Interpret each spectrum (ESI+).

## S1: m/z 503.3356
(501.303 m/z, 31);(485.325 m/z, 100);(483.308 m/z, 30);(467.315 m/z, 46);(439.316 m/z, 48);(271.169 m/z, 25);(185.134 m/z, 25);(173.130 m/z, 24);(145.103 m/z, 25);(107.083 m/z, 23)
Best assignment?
Composition C30H47O6+; not identified further. Observed at 372 s.

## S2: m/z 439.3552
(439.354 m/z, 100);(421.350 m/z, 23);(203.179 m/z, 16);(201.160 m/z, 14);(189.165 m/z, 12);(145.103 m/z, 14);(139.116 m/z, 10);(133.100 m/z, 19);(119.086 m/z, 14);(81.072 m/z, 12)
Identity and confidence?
Best ion formula, uncertain: C30H47O2+. Observed at 373 s.

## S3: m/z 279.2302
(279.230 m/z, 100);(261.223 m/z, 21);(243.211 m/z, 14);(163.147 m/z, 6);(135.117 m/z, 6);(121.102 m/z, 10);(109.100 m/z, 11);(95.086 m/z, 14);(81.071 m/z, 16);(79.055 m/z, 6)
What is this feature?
Composition C18H31O2+; not identified further. May be an in-source fragment. Estimated probability 1.00. Observed at 377 s.
Peak formulas, by exact mass: 79.055 = C6H7+ | 95.086 = C7H11+ | 109.100 = C8H13+ | 135.117 = C10H15+ | 163.147 = C12H19+ | 243.211 = C18H27+ (2 H2O lost) | 279.230 = C18H31O2+ precursor

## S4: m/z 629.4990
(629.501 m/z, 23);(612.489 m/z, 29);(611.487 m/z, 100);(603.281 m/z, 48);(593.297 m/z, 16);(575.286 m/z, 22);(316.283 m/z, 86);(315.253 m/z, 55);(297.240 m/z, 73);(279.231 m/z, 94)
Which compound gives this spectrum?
Composition C36H69O8+; not identified further. This scan alone may not settle the call. Estimated probability 0.91. Observed at 379 s.
Peak formulas, by exact mass: 279.231 = C18H31O2+ | 297.240 = C18H33O3+ | 315.253 = C18H35O4+ | 611.487 = C36H67O7+ (H2O lost) | 629.501 = C36H69O8+ precursor

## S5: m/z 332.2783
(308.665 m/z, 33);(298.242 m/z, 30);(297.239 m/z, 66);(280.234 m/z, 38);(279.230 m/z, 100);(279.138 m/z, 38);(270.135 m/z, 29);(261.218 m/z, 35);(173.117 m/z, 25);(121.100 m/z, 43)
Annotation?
Likely formula C18H34O4 ([M+NH4]+, ion C18H38NO4+). Some main peaks are unassigned, so the spectrum may be mixed. Observed at 380 s.

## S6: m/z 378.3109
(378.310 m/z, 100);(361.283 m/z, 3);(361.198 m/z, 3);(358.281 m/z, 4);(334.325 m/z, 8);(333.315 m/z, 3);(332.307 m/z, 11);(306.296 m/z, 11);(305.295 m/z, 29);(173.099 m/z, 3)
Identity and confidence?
Likely formula C22H39N3O2 ([M+H]+, ion C22H40N3O2+). Likely class: Carboxylic acids and derivatives. This scan alone may not settle the call. Estimated probability 0.90. Observed at 380 s.
Peak formulas, by exact mass: 305.295 = C20H37N2+ (C2H3NO2 lost) | 332.307 = C21H38N3+ (CH2O2 lost) | 361.283 = C22H37N2O2+ (NH3 lost) | 378.310 = C22H40N3O2+ precursor
Structure candidates for C22H39N3O2 [M+H]+, most likely first: CCCCCCCCCCCCCCCC1NC(C(=O)O)Cc2[nH]cnc21 (in silico) (0.17) | none of these (0.83)

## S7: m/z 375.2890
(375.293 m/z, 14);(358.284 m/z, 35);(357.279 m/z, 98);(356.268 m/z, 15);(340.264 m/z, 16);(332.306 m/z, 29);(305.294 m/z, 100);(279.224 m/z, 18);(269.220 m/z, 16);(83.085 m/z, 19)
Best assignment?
Best ion formula, uncertain: C24H39O3+. Some main peaks are unassigned, so the spectrum may be mixed. Observed at 380 s.

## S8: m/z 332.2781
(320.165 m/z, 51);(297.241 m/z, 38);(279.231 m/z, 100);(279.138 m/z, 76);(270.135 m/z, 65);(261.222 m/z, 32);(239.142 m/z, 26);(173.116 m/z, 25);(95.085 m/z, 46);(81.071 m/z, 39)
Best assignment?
Best ion formula, uncertain: C18H38NO4+. Estimated probability 0.57. Observed at 381 s.
Peak formulas, by exact mass: 81.071 = C6H9+ | 95.085 = C7H11+ | 173.116 = C9H17O3+ | 261.222 = C18H29O+ (H9NO3 lost) | 279.231 = C18H31O2+ (2 H2O + NH3 lost) | 297.241 = C18H33O3+ (H2O + NH3 lost)

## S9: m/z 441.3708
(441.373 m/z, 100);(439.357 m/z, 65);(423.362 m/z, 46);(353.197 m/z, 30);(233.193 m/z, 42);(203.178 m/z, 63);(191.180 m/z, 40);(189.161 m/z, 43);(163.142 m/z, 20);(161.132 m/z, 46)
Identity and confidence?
Composition C30H49O2+; not identified further. Observed at 382 s.

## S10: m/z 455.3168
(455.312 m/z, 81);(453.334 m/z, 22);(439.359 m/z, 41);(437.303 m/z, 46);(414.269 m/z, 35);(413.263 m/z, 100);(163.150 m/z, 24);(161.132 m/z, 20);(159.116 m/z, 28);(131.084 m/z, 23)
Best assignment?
Best ion formula, uncertain: C29H43O4+. This scan alone may not settle the call. Estimated probability 0.82. Observed at 383 s.
Peak formulas, by exact mass: 131.084 = C10H11+ | 159.116 = C12H15+ | 161.132 = C12H17+ | 413.263 = C26H37O4+ (C3H6 lost) | 437.303 = C29H41O3+ (H2O lost) | 455.312 = C29H43O4+ precursor

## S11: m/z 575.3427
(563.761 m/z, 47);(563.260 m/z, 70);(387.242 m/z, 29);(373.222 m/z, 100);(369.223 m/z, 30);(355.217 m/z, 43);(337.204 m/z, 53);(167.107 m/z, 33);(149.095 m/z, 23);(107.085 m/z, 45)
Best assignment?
Formula: undetermined. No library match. Observed at 384 s.

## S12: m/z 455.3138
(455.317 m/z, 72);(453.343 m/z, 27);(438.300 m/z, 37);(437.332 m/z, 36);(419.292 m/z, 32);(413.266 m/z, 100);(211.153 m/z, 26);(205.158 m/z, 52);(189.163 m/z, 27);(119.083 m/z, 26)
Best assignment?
Best ion formula, uncertain: C29H43O4+. This scan alone may not settle the call. Observed at 386 s.

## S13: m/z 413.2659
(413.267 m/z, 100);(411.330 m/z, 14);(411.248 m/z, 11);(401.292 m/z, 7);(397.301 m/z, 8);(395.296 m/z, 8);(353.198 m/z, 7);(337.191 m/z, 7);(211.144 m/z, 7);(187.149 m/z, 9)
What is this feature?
Best ion formula, uncertain: C24H38NaO4+. This scan alone may not settle the call. Observed at 386 s.

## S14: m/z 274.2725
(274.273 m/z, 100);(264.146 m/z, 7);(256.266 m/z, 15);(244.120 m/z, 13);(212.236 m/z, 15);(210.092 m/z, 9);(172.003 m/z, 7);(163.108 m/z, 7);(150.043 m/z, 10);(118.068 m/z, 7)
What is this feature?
Best ion formula, uncertain: C16H36NO2+. Observed at 387 s.

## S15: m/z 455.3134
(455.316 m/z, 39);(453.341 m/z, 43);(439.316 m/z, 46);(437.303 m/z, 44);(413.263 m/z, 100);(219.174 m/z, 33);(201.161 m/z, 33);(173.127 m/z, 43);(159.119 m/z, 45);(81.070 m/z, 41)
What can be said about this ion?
Best ion formula, uncertain: C29H43O4+. Estimated probability 0.61. Observed at 389 s.
Peak formulas, by exact mass: 81.070 = C6H9+ | 201.161 = C15H21+ | 219.174 = C15H23O+ | 413.263 = C26H37O4+ (C3H6 lost) | 437.303 = C29H41O3+ (H2O lost) | 455.316 = C29H43O4+ precursor

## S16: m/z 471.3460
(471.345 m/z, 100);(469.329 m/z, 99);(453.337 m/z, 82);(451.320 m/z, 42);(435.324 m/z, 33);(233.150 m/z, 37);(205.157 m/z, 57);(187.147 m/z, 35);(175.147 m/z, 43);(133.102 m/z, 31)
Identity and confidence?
Likely formula C30H46O4 ([M+H]+, ion C30H47O4+). Estimated probability 0.80. Observed at 389 s.
Peak formulas, by exact mass: 175.147 = C13H19+ | 187.147 = C14H19+ | 205.157 = C14H21O+ | 435.324 = C30H43O2+ (2 H2O lost) | 453.337 = C30H45O3+ (H2O lost) | 471.345 = C30H47O4+ precursor
Structure candidates for C30H46O4 [M+H]+, most likely first: C=C(C)C1CCC2(C(=O)O)CCC3(C)C(CCC4C5(C)CCC(=O)C(C)(C)C5C(O)CC43C)C12 (0.18) | none of these (0.82)

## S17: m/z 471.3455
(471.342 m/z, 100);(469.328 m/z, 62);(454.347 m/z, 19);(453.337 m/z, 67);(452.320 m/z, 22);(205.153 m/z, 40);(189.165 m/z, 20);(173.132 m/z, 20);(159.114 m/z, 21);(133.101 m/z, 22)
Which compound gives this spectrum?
Likely formula C30H46O4 ([M+H]+, ion C30H47O4+). Estimated probability 0.79. Observed at 390 s.
Peak formulas, by exact mass: 133.101 = C10H13+ | 159.114 = C12H15+ | 173.132 = C13H17+ | 189.165 = C14H21+ | 453.337 = C30H45O3+ (H2O lost) | 471.342 = C30H47O4+ precursor
Structure candidates for C30H46O4 [M+H]+, most likely first: C=C(C)C1CCC2(C(=O)O)CCC3(C)C(CCC4C5(C)CCC(=O)C(C)(C)C5C(O)CC43C)C12 (0.18) | none of these (0.82)

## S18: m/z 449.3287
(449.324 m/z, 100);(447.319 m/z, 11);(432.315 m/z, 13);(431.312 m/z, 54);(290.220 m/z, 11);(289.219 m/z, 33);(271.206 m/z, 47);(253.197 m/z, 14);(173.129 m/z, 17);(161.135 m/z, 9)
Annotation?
Best ion formula, uncertain: C27H45O5+. This scan alone may not settle the call. Observed at 390 s.

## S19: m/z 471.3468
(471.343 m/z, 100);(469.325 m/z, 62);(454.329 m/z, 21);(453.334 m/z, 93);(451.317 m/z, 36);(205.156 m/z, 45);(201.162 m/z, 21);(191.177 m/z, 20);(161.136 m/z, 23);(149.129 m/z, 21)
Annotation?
Best ion formula, uncertain: C30H47O4+. Observed at 391 s.

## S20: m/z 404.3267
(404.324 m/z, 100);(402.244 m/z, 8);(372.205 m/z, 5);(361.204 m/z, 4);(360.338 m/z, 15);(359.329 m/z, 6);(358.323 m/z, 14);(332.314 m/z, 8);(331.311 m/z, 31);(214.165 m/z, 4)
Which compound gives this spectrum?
Likely formula C24H41N3O2 ([M+H]+, ion C24H42N3O2+). Likely class: Carboxylic acids and derivatives. This scan alone may not settle the call. Estimated probability 0.85. Observed at 392 s.
Peak formulas, by exact mass: 331.311 = C22H39N2+ (C2H3NO2 lost) | 358.323 = C23H40N3+ (CH2O2 lost) | 360.338 = C23H42N3+ (CO2 lost) | 404.324 = C24H42N3O2+ precursor
Structure candidates for C24H41N3O2 [M+H]+, most likely first: CCCCCCCCC=CCCCCCCCC1NC(C(=O)O)Cc2[nH]cnc21 (in silico) (0.16) | none of these (0.84)

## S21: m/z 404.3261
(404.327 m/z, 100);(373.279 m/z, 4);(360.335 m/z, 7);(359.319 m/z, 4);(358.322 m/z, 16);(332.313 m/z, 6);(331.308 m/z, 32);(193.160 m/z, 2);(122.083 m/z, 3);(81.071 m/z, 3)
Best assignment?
Likely formula C24H41N3O2 ([M+H]+, ion C24H42N3O2+). Likely class: Carboxylic acids and derivatives. This scan alone may not settle the call. Estimated probability 0.89. Observed at 393 s.
Peak formulas, by exact mass: 81.071 = C6H9+ | 193.160 = C13H21O+ | 331.308 = C22H39N2+ (C2H3NO2 lost) | 358.322 = C23H40N3+ (CH2O2 lost) | 360.335 = C23H42N3+ (CO2 lost) | 373.279 = C23H37N2O2+ (CH5N lost) | 404.327 = C24H42N3O2+ precursor
Structure candidates for C24H41N3O2 [M+H]+, most likely first: CCCCCCCCC=CCCCCCCCC1NC(C(=O)O)Cc2[nH]cnc21 (in silico) (0.18) | none of these (0.82)

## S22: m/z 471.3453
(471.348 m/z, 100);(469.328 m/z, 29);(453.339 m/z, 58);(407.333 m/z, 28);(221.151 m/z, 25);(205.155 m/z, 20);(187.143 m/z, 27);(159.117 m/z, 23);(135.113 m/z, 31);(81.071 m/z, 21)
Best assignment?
Composition C30H47O4+; not identified further. Observed at 393 s.

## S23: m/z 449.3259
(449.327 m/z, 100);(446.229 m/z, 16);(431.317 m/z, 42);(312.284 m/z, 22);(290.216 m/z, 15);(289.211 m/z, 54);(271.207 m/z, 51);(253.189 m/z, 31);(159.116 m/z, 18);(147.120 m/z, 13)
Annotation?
Best ion formula, uncertain: C27H45O5+. This scan alone may not settle the call. Observed at 393 s.

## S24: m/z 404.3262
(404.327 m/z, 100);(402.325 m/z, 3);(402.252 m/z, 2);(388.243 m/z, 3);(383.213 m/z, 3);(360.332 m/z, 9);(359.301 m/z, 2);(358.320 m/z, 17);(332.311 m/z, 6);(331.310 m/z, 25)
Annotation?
Likely formula C24H41N3O2 ([M+H]+, ion C24H42N3O2+). Likely class: Carboxylic acids and derivatives. This scan alone may not settle the call. Estimated probability 0.90. Observed at 394 s.
Peak formulas, by exact mass: 331.310 = C22H39N2+ (C2H3NO2 lost) | 358.320 = C23H40N3+ (CH2O2 lost) | 359.301 = C23H39N2O+ (CH3NO lost) | 360.332 = C23H42N3+ (CO2 lost) | 404.327 = C24H42N3O2+ precursor
Structure candidates for C24H41N3O2 [M+H]+, most likely first: CCCCCCCCC=CCCCCCCCC1NC(C(=O)O)Cc2[nH]cnc21 (in silico) (0.18) | none of these (0.82)

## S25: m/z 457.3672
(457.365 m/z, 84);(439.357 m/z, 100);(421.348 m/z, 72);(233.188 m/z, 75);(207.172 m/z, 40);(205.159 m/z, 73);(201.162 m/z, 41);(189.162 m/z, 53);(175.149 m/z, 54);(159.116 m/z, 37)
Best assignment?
Likely formula C30H48O3 ([M+H]+, ion C30H49O3+). Estimated probability 0.83. Observed at 395 s.
Peak formulas, by exact mass: 159.116 = C12H15+ | 175.149 = C13H19+ | 189.162 = C14H21+ | 201.162 = C15H21+ | 205.159 = C14H21O+ | 207.172 = C14H23O+ | 233.188 = C16H25O+ | 421.348 = C30H45O+ (2 H2O lost) | 439.357 = C30H47O2+ (H2O lost) | 457.365 = C30H49O3+ precursor

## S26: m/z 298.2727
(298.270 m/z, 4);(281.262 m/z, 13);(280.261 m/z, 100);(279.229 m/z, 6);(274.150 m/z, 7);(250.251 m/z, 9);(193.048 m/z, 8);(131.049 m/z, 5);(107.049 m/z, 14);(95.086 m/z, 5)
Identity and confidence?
Likely formula C18H35NO2 ([M+H]+, ion C18H36NO2+). Estimated probability 0.90. Observed at 396 s.
Peak formulas, by exact mass: 95.086 = C7H11+ | 107.049 = C7H7O+ | 250.251 = C17H32N+ (CH4O2 lost) | 280.261 = C18H34NO+ (H2O lost) | 298.270 = C18H36NO2+ precursor

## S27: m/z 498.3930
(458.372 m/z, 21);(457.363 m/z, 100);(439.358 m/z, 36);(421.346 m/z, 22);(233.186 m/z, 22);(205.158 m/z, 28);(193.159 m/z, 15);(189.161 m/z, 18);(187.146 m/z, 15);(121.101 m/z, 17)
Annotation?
Best ion formula, uncertain: C32H52NO3+. Estimated probability 0.78. Observed at 396 s.
Peak formulas, by exact mass: 121.101 = C9H13+ | 187.146 = C14H19+ | 189.161 = C14H21+ | 193.159 = C13H21O+ | 205.158 = C14H21O+ | 421.346 = C30H45O+ (C2H7NO2 lost) | 439.358 = C30H47O2+ (C2H5NO lost) | 457.363 = C30H49O3+ (C2H3N lost)

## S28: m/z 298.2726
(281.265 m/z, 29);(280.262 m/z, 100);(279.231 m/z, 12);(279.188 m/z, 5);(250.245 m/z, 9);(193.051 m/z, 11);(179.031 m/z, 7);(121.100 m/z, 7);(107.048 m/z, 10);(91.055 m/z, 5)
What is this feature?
Likely formula C18H35NO2 ([M+H]+, ion C18H36NO2+). Estimated probability 0.88. Observed at 397 s.
Peak formulas, by exact mass: 91.055 = C7H7+ | 107.048 = C7H7O+ | 121.100 = C9H13+ | 280.262 = C18H34NO+ (H2O lost)

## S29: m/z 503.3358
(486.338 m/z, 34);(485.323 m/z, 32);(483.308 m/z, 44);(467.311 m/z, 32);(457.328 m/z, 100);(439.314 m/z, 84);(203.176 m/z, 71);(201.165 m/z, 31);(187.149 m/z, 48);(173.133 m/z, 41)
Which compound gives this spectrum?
Composition C30H47O6+; not identified further. Observed at 398 s.

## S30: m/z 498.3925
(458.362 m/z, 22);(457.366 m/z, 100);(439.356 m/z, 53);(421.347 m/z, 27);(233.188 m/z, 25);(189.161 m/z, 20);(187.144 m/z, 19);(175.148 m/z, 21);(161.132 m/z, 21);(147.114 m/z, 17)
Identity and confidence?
Best ion formula, uncertain: C32H52NO3+. Estimated probability 0.78. Observed at 398 s.
Peak formulas, by exact mass: 147.114 = C11H15+ | 161.132 = C12H17+ | 175.148 = C13H19+ | 189.161 = C14H21+ | 233.188 = C16H25O+ | 421.347 = C30H45O+ (C2H7NO2 lost) | 439.356 = C30H47O2+ (C2H5NO lost) | 457.366 = C30H49O3+ (C2H3N lost) | 458.362 = C29H48NO3+ (C3H4 lost)

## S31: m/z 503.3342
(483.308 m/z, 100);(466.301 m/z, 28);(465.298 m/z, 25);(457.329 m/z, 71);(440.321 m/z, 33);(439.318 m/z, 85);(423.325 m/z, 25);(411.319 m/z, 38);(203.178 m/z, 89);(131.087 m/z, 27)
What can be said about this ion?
Composition C30H47O6+; not identified further. Estimated probability 1.00. Observed at 399 s.
Peak formulas, by exact mass: 203.178 = C15H23+ | 411.319 = C28H43O2+ (C2H4O4 lost) | 423.325 = C29H43O2+ (CH4O4 lost) | 439.318 = C29H43O3+ (CH2O2 + H2O lost) | 457.329 = C29H45O4+ (CH2O2 lost)

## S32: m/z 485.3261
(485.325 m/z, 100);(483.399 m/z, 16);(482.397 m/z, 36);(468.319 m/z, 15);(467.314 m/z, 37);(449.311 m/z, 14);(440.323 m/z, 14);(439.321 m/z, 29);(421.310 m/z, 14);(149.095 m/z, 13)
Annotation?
Best ion formula, uncertain: C30H45O5+. Estimated probability 0.82. Observed at 402 s.
Peak formulas, by exact mass: 149.095 = C10H13O+ | 421.310 = C29H41O2+ (CH2O2 + H2O lost) | 439.321 = C29H43O3+ (CH2O2 lost) | 467.314 = C30H43O4+ (H2O lost) | 485.325 = C30H45O5+ precursor

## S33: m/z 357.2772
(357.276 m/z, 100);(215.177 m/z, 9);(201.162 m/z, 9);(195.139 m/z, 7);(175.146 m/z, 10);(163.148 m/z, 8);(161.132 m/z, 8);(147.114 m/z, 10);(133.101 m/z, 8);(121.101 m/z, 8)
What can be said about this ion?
Composition C24H37O2+; not identified further. Likely class: Steroids and steroid derivatives. Estimated probability 1.00. Observed at 405 s.
Peak formulas, by exact mass: 121.101 = C9H13+ | 133.101 = C10H13+ | 161.132 = C12H17+ | 163.148 = C12H19+ | 175.146 = C13H19+ | 195.139 = C12H19O2+ | 201.162 = C15H21+ | 215.177 = C16H23+ | 357.276 = C24H37O2+ precursor

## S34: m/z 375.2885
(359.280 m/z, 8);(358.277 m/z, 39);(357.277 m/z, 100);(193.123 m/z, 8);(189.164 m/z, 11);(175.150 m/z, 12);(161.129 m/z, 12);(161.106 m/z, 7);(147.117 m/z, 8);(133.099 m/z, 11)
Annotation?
Likely formula C24H38O3 ([M+H]+, ion C24H39O3+). Likely class: Steroids and steroid derivatives. Estimated probability 0.83. Observed at 406 s.
Peak formulas, by exact mass: 147.117 = C11H15+ | 189.164 = C14H21+ | 193.123 = C12H17O2+ | 357.277 = C24H37O2+ (H2O lost)

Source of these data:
Organism or sample type: Mus musculus
MS platform: maXis
Study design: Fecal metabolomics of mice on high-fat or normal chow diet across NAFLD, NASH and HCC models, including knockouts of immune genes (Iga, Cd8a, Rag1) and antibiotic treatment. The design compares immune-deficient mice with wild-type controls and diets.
Time: 2 months
Method: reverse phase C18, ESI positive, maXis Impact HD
Treatment: normal chow diet
Antibiotics: none
Material: feces
Health: no IgA
Extract: ethanol-water (9:1)
Genotype: Iga knockout
Strain: C57Bl/6
Title: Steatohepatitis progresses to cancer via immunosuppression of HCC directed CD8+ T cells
